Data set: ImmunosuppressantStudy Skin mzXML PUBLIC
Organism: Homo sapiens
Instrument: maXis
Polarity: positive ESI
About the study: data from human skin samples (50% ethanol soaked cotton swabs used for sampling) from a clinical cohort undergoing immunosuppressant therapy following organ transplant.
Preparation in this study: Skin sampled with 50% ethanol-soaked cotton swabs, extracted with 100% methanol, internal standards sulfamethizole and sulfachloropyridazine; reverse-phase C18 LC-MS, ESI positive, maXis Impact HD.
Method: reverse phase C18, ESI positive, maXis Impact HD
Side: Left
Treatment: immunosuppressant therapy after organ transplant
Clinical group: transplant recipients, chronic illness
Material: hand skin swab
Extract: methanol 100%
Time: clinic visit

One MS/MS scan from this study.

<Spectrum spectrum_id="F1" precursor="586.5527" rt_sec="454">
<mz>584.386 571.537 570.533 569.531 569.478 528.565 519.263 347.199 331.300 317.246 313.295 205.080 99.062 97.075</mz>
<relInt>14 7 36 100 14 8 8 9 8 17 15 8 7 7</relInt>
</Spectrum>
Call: No formula scored well. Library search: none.
